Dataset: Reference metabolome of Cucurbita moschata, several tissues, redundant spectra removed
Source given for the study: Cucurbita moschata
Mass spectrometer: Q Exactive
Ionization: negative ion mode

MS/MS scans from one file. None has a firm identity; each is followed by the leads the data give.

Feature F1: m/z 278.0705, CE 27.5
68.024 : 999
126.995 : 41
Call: Tentative composition C13H13ClN3O2-.

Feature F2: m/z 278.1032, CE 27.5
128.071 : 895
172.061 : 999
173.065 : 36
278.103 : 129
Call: Ion C14H16NO5-, likely [M-H]- of C14H17NO5; structure open.

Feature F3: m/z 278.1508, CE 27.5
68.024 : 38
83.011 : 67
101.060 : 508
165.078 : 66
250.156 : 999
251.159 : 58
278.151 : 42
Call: Tentative composition C14H20N3O3-.

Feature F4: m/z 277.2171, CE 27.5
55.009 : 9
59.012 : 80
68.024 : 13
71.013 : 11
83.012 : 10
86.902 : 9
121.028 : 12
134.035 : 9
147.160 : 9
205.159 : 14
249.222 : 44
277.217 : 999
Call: Ion formula C18H29O2-; adduct and structure open.

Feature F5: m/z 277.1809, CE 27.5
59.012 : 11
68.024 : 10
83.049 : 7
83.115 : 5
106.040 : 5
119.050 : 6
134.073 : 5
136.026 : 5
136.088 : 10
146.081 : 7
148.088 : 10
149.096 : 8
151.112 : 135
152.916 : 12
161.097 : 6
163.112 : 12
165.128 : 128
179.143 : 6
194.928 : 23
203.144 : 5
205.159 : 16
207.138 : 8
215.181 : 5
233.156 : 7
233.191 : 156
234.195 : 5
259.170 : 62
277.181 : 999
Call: Losses from the precursor: H2O to 259.170.

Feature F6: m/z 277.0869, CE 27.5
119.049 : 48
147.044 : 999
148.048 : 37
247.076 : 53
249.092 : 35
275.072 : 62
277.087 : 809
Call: Ion C18H13O3-, likely [M-H]- of C18H14O3; structure open.

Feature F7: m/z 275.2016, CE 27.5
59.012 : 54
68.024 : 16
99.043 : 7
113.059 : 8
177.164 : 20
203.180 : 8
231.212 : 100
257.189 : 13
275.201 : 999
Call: Tentative composition C18H27O2-. This spectrum alone may not be enough to confirm it.

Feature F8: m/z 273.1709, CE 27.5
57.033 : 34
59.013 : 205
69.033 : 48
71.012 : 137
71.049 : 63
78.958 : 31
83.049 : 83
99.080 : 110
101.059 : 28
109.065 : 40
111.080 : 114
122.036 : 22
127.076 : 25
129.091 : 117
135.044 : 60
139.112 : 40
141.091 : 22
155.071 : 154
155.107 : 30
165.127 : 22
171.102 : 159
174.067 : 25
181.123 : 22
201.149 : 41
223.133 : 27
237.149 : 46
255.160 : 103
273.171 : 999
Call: Losses from the precursor: H2O to 255.160, 2 H2O to 237.149. Small ions: 122.036 C5H4N3O-.
